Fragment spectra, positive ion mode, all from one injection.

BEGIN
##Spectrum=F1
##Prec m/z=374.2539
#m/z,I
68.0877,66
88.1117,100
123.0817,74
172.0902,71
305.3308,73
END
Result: Tentative composition C19H36NO6+. This scan alone may not settle the call. Some main peaks are unassigned, so the spectrum may be mixed. The spectrum may be mixed. RT 560 s. Collision energy 30.

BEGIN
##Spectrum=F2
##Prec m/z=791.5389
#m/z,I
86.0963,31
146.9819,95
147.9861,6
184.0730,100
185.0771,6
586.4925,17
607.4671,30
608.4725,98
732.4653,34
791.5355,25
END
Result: Tentative composition C43H78NNaO8P+. The selected precursor is its M+1 isotope peak. RT 560 s. Collision energy 30.

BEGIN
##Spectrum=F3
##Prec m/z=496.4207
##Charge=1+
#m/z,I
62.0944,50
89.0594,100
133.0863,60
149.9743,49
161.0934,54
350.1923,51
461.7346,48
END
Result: Tentative composition C26H58NO7+. Some main peaks are unassigned, so the spectrum may be mixed. RT 560 s. Collision energy 30.

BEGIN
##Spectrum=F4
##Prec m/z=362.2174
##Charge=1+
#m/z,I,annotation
54.0401,55,
60.0799,45,
99.0440,100,C5H7O2+
END
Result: Tentative composition C17H32NO7+. This scan alone may not settle the call. RT 561 s. Collision energy 30.

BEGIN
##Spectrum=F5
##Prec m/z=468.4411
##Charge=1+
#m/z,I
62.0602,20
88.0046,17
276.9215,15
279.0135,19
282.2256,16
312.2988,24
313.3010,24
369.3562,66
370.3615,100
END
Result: The ion is C29H58NO3+. This scan alone may not settle the call. Some main peaks are unassigned, so the spectrum may be mixed. RT 561 s. Collision energy 30.

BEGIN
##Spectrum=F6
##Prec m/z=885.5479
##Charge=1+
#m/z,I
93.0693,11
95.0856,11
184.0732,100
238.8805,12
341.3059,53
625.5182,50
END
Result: Fragments with one fitting formula: 95.0856 C7H11+, 93.0693 C7H9+. RT 561 s. Collision energy 30.

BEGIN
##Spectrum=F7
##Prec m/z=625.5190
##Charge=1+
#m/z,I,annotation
66.0460,35,
81.0700,35,C6H9+
95.0854,35,C7H11+
192.1765,35,
625.5217,100,precursor
END
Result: Tentative composition C41H69O4+. This scan alone may not settle the call. RT 561 s. Collision energy 30.

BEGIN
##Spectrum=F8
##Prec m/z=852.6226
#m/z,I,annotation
184.0729,100,C5H15NO4P+
425.0569,7,
476.5534,8,
797.6285,8,
END
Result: Tentative composition C47H87N3O8P+. This ion alone may not settle the call. RT 561 s. Collision energy 30.

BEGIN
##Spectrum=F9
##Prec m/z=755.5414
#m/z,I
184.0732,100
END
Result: Tentatively CCCCCC=CCC=CCC=CCC=CCCCC(=O)OCC(COP(=O)(O)OCCN(C)C)OC(=O)CCCCCCCCCCCCCC or a related isomer (C42H76NO8P, [M+H]+). Likely class: Glycerophospholipids. The selected precursor is its M+1 isotope peak. RT 561 s. Collision energy 30.

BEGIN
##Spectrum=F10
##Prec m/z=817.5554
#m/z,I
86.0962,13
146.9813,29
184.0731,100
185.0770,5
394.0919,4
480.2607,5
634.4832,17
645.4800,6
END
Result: Tentative composition C45H80NNaO8P+. Likely class: Glycerophospholipids. The selected precursor is its M+1 isotope peak. RT 562 s. Collision energy 30.

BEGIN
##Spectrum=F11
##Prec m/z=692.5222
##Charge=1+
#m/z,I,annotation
184.0729,100,C5H15NO4P+
299.7383,6,
513.0547,6,
586.5423,7,
END
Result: Likely the lipid PC 29:0 (C37H74NO8P, [M+H]+). RT 562 s. Collision energy 30.

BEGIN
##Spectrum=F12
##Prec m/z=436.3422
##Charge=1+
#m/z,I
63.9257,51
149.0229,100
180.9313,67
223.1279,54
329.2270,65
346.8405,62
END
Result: The ion is C26H46NO4+. This scan alone may not settle the call. Some main peaks are unassigned, so the spectrum may be mixed. The spectrum may be mixed. RT 562 s. Collision energy 30.

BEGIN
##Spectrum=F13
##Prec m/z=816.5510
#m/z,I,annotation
86.0966,30,C5H12N+
95.9755,6,
146.9816,97,C2H5NaO4P+
171.8784,8,
184.0735,93,
451.5531,7,
611.5059,21,C43H65NO+•
633.4856,100,
757.4775,33,C42H71NaO8P+ (loss of C3H9N)
816.5589,20,precursor
END
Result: Tentative composition C45H80NNaO8P+. RT 563 s. Collision energy 30.

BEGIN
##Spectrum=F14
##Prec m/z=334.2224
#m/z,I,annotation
97.0650,100,C6H9O+
101.0591,37,C5H9O2+
111.0802,42,C7H11O+
131.0712,34,
304.1414,33,
END
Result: Tentative composition C16H32NO6+. The spectrum may be mixed. RT 563 s. Collision energy 30.

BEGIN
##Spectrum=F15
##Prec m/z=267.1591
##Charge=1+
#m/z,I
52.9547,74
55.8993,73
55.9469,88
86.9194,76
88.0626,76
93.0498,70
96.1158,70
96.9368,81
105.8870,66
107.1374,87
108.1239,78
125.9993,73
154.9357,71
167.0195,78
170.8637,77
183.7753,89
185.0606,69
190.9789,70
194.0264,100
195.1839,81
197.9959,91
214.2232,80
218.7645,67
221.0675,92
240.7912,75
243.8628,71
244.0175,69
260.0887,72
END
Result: The ion is C15H23O4+. This scan alone may not settle the call. Some main peaks are unassigned, so the spectrum may be mixed. The spectrum may be mixed. RT 563 s. Collision energy 30.

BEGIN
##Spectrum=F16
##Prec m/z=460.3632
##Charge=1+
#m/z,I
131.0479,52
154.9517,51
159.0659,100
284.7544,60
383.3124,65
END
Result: Tentative composition C25H50NO6+. The spectrum may be mixed. RT 563 s. Collision energy 30.

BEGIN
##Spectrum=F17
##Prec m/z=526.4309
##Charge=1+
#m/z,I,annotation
63.9669,23,
89.0598,92,
133.0860,100,
327.2017,39,C14H31O8+
401.0695,30,
END
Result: Tentative composition C27H60NO8+. Likely class: Organooxygen compounds. RT 563 s. Collision energy 30.

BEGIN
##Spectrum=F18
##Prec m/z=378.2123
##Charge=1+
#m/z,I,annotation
97.0650,72,C6H9O+
99.0435,100,C5H7O2+
155.9266,60,
354.9295,68,
END
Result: Likely formula C17H28O8 ([M+NH4]+, ion C17H32NO8+). This scan alone may not settle the call. RT 564 s. Collision energy 30.
Chance of each structure for C17H28O8 [M+NH4]+: C(OCC(COCC1CO1)(COCC1CO1)COCC1CO1)C1CO1: 0.34; CCC(=O)OCC(COC(=O)CC)(COC(=O)CC)COC(=O)CC: 0.05; other: 0.61

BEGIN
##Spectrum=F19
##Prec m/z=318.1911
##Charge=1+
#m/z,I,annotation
97.0645,100,C6H9O+
99.0439,76,C5H7O2+
100.8723,44,
115.0750,52,C6H11O2+
204.1042,46,
224.0639,48,
END
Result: Tentative composition C15H28NO6+. This scan alone may not settle the call. RT 564 s. Collision energy 30.

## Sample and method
Mass spectrometer: Thermo Orbitrap ID-X Tribrid
Method: positive mode lipidomics, C18
Run type: pooled QC
Sample: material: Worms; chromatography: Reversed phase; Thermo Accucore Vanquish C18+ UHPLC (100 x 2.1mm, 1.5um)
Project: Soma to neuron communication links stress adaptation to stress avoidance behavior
